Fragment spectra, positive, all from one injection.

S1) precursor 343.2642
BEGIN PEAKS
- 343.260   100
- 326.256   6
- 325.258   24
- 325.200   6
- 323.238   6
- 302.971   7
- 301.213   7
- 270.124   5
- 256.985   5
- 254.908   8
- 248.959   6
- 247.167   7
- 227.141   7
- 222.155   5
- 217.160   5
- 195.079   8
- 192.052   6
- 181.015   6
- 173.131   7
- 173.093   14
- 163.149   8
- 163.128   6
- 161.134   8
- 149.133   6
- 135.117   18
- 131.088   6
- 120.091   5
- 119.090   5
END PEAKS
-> No confident formula. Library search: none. RT = 194 s

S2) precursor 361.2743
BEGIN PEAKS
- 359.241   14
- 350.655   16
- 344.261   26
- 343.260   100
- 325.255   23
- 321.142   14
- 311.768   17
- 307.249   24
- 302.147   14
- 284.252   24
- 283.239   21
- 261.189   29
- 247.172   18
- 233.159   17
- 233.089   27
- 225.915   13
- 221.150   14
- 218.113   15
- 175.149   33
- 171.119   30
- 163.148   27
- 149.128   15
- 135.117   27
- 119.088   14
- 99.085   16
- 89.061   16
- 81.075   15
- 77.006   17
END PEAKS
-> The ion is C23H37O3+. Much of the strong signal is not assigned to this ion. RT = 194 s

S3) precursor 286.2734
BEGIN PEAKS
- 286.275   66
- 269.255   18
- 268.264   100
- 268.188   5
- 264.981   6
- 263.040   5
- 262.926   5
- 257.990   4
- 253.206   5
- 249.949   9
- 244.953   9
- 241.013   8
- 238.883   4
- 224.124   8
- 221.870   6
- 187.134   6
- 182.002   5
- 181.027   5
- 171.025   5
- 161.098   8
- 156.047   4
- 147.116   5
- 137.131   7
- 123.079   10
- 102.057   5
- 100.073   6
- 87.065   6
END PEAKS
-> Ion C17H36NO2+, likely [M+H]+ of C17H35NO2; structure open. Estimated probability 0.80. RT = 195 s.
Peaks:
286.275 = C17H36NO2+ (precursor)
268.264 = C17H34NO+ loss of H2O
147.116 = C11H15+

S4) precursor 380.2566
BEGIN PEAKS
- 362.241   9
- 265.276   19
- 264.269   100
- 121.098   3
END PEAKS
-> The ion is C18H39NO5P+. Much of the strong signal is not assigned to this ion. RT = 203 s

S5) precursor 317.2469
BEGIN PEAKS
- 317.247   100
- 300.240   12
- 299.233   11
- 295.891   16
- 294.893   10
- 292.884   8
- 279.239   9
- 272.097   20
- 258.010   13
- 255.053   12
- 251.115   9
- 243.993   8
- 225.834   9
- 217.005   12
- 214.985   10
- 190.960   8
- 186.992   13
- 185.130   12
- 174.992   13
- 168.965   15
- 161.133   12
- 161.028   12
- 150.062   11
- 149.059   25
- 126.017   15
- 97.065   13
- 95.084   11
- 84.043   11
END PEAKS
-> Best ion formula, uncertain: C21H33O2+. RT = 205 s

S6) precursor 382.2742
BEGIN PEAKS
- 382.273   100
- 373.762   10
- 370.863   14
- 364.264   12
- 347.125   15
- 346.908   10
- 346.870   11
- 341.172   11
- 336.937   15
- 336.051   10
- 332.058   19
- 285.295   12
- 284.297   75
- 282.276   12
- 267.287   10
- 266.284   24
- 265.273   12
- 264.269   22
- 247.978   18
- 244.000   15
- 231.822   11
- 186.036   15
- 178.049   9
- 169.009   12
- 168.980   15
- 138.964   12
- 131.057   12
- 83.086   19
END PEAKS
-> A weak lead: SPBP 18:0;O2, C18H40NO5P, [M+H]+. RT = 210 s

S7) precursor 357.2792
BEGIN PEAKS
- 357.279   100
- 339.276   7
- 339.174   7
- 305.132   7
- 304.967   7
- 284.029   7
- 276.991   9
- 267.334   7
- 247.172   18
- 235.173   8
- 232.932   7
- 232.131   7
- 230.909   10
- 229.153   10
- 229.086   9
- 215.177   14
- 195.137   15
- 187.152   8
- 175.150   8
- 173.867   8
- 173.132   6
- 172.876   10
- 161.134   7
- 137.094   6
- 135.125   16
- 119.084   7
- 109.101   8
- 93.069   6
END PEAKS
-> Best ion formula, uncertain: C24H37O2+. RT = 212 s

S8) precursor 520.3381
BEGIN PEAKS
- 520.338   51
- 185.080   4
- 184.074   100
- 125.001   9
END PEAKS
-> Ion C26H51NO7P+, likely [M+H]+ of C26H50NO7P; structure open. Estimated probability 0.96. RT = 223 s.
Peaks:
520.338 = C26H51NO7P+ (precursor)
184.074 = C5H15NO4P+
125.001 = C2H6O4P+

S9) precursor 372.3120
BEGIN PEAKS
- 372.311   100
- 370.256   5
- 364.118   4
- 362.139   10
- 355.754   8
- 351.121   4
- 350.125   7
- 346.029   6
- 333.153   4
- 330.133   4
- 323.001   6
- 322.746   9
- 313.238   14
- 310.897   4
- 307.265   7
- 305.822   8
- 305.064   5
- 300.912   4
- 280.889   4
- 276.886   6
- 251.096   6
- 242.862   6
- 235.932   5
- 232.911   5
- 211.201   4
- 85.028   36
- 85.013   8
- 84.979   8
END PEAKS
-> Best ion formula, uncertain: C21H42NO4+. RT = 225 s

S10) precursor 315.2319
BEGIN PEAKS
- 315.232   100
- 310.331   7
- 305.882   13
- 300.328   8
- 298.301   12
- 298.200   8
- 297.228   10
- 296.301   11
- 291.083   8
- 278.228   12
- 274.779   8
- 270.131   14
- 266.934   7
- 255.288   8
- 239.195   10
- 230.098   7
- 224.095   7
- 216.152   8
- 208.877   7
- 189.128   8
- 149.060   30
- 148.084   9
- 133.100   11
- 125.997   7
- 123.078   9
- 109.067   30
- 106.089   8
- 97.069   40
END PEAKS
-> Best ion formula, uncertain: C21H31O2+. RT = 225 s

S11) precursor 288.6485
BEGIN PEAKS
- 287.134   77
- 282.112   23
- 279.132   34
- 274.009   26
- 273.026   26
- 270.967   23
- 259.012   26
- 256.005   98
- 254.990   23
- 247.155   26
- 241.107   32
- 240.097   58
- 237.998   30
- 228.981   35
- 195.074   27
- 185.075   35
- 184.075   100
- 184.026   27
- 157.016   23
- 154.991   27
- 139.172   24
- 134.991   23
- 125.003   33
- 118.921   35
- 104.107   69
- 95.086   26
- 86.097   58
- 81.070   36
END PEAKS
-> No confident formula. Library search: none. RT = 232 s

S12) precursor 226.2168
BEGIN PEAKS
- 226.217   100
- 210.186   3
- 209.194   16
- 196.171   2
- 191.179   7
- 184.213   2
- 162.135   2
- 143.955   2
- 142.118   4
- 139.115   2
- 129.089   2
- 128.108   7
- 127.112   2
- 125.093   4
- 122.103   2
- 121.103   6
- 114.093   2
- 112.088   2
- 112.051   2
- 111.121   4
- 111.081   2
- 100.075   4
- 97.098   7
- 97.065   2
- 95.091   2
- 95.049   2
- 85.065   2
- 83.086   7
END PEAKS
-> Ion C14H28NO+, likely [M+H]+ of C14H27NO; structure open. RT = 247 s

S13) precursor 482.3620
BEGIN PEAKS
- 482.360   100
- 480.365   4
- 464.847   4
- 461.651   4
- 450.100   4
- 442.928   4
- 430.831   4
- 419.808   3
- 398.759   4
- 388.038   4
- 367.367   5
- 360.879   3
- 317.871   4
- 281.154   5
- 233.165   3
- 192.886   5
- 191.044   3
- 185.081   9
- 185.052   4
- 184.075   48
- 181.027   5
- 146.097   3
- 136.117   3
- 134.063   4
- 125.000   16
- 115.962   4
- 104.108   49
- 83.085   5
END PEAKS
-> Formula candidates: C24H53NO6P+, score 0.39. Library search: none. RT = 263 s

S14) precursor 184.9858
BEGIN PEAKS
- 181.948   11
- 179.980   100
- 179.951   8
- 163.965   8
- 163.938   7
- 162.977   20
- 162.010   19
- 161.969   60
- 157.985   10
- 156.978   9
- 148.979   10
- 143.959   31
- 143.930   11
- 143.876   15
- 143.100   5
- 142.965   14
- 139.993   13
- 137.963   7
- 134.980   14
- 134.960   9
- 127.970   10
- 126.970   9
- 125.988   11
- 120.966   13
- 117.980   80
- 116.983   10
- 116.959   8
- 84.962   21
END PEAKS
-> Reads as inorganic or metal-containing ion. This scan alone may not settle the call. Estimated probability 0.77. RT = 267 s

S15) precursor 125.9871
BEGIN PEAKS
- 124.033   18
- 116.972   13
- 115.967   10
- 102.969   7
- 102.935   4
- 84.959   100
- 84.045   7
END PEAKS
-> Reads as inorganic or metal-containing ion. Estimated probability 0.80. RT = 278 s

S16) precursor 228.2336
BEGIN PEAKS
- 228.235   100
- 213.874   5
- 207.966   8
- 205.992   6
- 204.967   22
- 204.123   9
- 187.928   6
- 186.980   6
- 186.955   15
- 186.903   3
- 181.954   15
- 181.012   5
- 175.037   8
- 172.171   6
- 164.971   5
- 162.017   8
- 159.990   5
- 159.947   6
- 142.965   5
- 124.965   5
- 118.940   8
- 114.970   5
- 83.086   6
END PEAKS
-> Neutral losses: C4H8 to 172.171. No confident formula. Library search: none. RT = 284 s

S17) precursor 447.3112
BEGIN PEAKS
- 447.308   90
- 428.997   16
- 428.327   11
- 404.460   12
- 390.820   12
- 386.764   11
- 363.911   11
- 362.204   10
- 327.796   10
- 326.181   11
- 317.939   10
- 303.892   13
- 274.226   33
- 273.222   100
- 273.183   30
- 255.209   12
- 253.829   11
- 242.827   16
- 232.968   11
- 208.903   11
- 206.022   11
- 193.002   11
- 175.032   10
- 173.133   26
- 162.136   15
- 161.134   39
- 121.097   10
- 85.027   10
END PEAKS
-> Best ion formula, uncertain: C27H43O5+. RT = 285 s

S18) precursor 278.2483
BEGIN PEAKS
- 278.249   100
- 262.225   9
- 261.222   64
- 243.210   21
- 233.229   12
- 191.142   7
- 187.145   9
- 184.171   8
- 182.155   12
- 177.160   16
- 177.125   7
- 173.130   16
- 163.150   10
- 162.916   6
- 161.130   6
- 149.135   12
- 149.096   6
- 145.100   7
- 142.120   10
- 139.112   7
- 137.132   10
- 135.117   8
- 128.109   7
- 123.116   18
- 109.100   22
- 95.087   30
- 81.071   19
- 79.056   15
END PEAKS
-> A weak lead: FA 18:3 amide, C18H31NO, [M+H]+. Estimated probability 0.53. RT = 297 s.
Peaks:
278.249 = C18H32NO+ (precursor)
261.222 = C18H29O+ loss of NH3
243.210 = C18H27+ loss of H2O + NH3
233.229 = C17H29+ loss of CH3NO
191.142 = C13H19O+ loss of C5H13N
184.171 = C11H22NO+ loss of C7H10
182.155 = C11H20NO+ loss of C7H12
163.150 = C12H19+
149.096 = C10H13O+
139.112 = C9H15O+
137.132 = C10H17+
135.117 = C10H15+
109.100 = C8H13+
95.087 = C7H11+
81.071 = C6H9+

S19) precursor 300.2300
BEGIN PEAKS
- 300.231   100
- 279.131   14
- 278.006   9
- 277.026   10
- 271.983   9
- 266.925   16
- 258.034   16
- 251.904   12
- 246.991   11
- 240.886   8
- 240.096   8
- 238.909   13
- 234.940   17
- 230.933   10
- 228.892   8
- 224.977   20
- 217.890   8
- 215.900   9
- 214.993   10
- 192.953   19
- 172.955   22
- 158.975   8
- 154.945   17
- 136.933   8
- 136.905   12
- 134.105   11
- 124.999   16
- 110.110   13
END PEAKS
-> Best ion formula, uncertain: C18H31NNaO+. This ion alone may not settle the call. Much of the strong signal is not assigned to this ion. RT = 298 s

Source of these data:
Mass spectrometer: maXis
Run type: pooled QC
Dataset: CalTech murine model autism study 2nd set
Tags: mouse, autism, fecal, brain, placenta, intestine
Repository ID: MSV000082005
